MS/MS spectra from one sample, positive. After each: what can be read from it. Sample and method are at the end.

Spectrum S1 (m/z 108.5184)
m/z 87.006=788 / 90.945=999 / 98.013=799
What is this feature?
Reads as inorganic or metal-containing ion. This scan alone may not settle the call. (p = 0.78). RT 10.0 min.

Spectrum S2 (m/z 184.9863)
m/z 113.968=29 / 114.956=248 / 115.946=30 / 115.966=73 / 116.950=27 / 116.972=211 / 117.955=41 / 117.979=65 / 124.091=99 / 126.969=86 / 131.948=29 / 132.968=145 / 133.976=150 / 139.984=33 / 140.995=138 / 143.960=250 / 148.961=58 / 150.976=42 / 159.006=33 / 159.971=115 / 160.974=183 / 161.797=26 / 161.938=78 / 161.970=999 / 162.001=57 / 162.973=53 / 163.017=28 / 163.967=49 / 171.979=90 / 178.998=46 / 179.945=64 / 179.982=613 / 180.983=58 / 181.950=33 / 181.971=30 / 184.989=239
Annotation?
Reads as inorganic or metal-containing ion. (p = 0.80). RT 10.0 min.

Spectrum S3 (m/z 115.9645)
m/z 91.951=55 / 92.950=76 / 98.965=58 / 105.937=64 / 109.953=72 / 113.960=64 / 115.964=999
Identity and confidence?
Reads as inorganic or metal-containing ion. This scan alone may not settle the call. (p = 0.72). RT 10.0 min.

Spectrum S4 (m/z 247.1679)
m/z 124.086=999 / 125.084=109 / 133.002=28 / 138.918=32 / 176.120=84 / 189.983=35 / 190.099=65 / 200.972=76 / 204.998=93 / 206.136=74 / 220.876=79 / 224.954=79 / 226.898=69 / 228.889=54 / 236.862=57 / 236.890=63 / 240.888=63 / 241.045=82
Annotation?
Tentative composition C16H23O2+. Some main peaks are unassigned, so the spectrum may be mixed. RT 10.0 min.

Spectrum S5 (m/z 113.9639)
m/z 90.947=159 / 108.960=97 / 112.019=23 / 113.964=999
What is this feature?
Reads as inorganic or metal-containing ion. (p = 0.80). RT 10.0 min.

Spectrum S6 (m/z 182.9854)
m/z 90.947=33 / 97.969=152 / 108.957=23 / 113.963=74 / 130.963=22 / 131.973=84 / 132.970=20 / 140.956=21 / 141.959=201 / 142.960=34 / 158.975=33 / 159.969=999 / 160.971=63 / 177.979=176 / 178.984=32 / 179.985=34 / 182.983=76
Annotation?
Reads as inorganic or metal-containing ion. (p = 0.80). RT 10.0 min.

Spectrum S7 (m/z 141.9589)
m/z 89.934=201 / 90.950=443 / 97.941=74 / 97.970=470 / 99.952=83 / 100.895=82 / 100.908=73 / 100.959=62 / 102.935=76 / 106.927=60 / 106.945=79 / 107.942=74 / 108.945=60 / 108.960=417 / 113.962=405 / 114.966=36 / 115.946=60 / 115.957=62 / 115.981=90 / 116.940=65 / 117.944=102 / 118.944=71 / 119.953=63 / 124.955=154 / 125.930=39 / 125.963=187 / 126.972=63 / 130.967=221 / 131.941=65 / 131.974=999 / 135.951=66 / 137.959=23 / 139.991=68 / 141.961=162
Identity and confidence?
Reads as inorganic or metal-containing ion. This scan alone may not settle the call. (p = 0.78). RT 10.0 min.

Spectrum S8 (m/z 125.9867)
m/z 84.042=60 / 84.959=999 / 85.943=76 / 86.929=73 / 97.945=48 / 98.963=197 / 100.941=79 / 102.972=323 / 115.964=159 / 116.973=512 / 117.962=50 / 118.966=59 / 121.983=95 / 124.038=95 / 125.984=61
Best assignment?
Reads as inorganic or metal-containing ion. (p = 0.80). RT 10.0 min.

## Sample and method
Species: Staphylococcus hominis
MS platform: maXis
Sample: medium: Tryptic Soy Broth; material: bacterial culture supernatant extract; setting: healthy human skin isolate; extract: methanol
Study: Staphylococcus healthy skin isolates
Repository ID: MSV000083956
